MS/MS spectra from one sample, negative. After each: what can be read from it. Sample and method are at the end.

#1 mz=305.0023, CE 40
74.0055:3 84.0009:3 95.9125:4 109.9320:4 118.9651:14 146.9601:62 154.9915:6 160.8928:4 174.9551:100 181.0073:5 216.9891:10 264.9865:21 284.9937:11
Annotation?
Likely inorganic or metal-containing ion. Confidence 0.80. The spectrum may be mixed. RT = 7.4 min

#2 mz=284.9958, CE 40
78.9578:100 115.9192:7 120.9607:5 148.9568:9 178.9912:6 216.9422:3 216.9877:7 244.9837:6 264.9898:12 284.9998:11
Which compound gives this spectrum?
Likely inorganic or metal-containing ion. Confidence 0.80. The spectrum may be mixed. RT = 7.4 min

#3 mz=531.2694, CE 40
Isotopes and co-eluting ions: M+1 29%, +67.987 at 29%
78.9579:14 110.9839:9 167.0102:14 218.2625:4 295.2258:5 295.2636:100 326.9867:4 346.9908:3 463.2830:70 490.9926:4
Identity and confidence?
Likely formula C23H45O7P ([M-H+HCOONa]-, ion C24H45NaO9P-). This ion alone may not settle the call. Confidence 0.71. RT = 7.4 min.
Assigned peaks: m/z 78.9579 O3P- | m/z 295.2636 C19H35O2-

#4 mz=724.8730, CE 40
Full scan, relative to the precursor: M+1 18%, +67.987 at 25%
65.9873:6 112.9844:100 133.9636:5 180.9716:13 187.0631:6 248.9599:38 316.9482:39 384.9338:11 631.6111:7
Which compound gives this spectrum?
Likely salt cluster ion: C11H7O18F6Na8-. Confidence 0.87. RT = 7.4 min

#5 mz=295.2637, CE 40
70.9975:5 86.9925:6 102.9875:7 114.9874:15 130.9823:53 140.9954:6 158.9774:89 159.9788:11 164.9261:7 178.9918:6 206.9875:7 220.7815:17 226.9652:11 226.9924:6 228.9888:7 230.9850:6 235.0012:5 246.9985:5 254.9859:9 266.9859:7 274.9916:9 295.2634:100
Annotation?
Ion formula C19H35O2-; adduct and structure open. May be an in-source fragment. Much of the strong signal is not assigned to this ion. The spectrum may be mixed. RT = 7.4 min

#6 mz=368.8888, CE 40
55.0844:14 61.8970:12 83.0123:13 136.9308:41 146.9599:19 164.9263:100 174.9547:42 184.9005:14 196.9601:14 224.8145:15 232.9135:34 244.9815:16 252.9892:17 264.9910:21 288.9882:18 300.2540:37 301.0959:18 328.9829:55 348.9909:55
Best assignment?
Likely inorganic or metal-containing ion. Confidence 0.65. The spectrum may be mixed. RT = 7.4 min

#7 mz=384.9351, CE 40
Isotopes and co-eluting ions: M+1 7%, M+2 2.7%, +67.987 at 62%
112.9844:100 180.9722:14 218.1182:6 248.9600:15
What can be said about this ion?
Likely salt cluster ion: C6O6F9Na2-. Confidence 0.96. RT = 7.4 min

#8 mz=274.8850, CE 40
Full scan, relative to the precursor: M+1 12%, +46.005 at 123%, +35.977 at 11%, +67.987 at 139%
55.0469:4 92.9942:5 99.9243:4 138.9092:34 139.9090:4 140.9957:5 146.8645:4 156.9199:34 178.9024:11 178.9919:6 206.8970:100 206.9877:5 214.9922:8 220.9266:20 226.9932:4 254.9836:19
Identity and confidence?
Likely inorganic or metal-containing ion. Confidence 0.80. RT = 7.4 min

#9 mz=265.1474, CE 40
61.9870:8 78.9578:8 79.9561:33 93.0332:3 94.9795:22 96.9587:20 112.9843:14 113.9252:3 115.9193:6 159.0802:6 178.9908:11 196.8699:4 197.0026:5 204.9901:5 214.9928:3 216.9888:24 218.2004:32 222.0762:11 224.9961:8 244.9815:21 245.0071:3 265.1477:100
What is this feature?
Best ion formula, uncertain: C12H25O4S-. The spectrum may be mixed. RT = 7.4 min

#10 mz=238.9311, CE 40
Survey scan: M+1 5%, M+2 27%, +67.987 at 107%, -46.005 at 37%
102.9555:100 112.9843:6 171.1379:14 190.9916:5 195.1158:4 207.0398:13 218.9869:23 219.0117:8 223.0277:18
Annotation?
Likely salt cluster ion: C3H3O6ClNa3-. Confidence 0.93. RT = 7.4 min

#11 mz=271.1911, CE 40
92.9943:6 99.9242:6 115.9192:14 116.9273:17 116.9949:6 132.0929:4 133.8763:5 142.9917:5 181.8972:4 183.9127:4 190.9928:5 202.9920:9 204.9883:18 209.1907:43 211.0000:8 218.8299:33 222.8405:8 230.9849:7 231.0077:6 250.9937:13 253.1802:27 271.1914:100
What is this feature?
Tentatively the lipid FA 15:1;O2 (C15H28O4, [M-H]-). The spectrum may be mixed. RT = 7.4 min

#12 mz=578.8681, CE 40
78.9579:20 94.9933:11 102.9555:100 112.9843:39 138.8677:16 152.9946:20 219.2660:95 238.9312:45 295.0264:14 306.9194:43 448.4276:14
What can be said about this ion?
Likely inorganic or metal-containing ion. Confidence 0.80. The spectrum may be mixed. RT = 7.4 min

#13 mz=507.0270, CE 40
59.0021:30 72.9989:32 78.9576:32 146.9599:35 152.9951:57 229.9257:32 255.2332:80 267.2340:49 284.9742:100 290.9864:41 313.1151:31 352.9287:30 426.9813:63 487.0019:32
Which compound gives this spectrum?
Likely inorganic or metal-containing ion. This scan alone may not settle the call. Confidence 0.77. The spectrum may be mixed. RT = 7.4 min

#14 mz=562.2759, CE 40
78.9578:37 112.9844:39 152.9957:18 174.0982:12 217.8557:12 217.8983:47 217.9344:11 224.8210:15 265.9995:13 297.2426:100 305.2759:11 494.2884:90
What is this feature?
Likely formula C23H46NO8P ([M-H+HCOONa]-, ion C24H46NNaO10P-). This ion alone may not settle the call. Confidence 0.72. The spectrum may be mixed. RT = 7.4 min.
Assigned peaks: m/z 78.9578 O3P- | m/z 112.9844 C2H2NaO4- | m/z 217.9344 CHNO10P- | m/z 297.2426 C18H33O3-

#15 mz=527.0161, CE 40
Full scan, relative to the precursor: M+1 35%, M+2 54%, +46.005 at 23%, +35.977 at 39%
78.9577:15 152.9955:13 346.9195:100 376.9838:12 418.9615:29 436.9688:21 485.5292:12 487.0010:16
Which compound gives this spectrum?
Likely inorganic or metal-containing ion. Confidence 0.65. RT = 7.4 min

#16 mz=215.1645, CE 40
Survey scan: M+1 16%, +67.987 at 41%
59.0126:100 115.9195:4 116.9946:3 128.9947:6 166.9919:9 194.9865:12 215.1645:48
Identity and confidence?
Candidate ion formulas, none certain: C12H23O3- (score 0.55, explains 37%). Top candidate: [M-H]- of C12H24O3. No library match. RT = 7.4 min

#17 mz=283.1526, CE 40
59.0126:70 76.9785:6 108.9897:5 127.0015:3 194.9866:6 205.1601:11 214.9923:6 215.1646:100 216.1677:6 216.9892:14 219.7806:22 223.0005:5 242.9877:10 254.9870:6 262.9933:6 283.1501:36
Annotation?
[M-H+HCOONa]- of C12H24O3; a weak lead is 3-hydroxylauric acid, CCCCCCCCCC(O)CC(=O)O or something close to it. This ion alone may not settle the call. Confidence 0.57. The spectrum may be mixed. RT = 7.4 min.
Assigned peaks: m/z 59.0126 C2H3O2- | m/z 108.9897 C3H2NaO3- loss of C10H22O2 | m/z 215.1646 C12H23O3- loss of CHNaO2 | m/z 283.1501 C13H24NaO5- (precursor)

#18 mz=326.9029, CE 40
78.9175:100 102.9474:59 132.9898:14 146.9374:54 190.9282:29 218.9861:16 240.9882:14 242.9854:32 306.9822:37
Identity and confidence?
Likely inorganic or metal-containing ion. Confidence 0.65. The spectrum may be mixed. RT = 7.5 min

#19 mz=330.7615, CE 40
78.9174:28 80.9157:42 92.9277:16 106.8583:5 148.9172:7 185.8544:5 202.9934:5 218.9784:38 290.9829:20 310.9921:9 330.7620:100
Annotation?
Likely inorganic or metal-containing ion. Confidence 0.80. The spectrum may be mixed. RT = 7.5 min

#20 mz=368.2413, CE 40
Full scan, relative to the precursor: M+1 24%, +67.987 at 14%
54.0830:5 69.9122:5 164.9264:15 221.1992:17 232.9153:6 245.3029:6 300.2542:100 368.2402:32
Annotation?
Candidate ion formulas, none certain: C20H34NO5- (score 0.16, explains 37%). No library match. RT = 7.5 min

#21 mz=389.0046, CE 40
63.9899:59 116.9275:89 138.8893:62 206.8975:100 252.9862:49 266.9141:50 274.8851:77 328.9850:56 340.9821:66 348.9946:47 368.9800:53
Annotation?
Likely inorganic or metal-containing ion. Confidence 0.65. The spectrum may be mixed. RT = 7.5 min

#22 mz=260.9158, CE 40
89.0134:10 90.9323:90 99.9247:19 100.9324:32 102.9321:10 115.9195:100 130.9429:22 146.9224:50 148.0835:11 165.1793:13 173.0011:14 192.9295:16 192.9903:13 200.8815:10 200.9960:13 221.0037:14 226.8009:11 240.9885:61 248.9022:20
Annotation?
Likely inorganic or metal-containing ion. Confidence 0.80. The spectrum may be mixed. RT = 7.5 min

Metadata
Source: Edwardsiella tarda
Acquired on: Agilent 6470A
Medium: M9 minimal medium
Strain: ATCC 15947
Treatment: exogenous L-arginine
Material: Bacterial cells
Time: 5 h
Run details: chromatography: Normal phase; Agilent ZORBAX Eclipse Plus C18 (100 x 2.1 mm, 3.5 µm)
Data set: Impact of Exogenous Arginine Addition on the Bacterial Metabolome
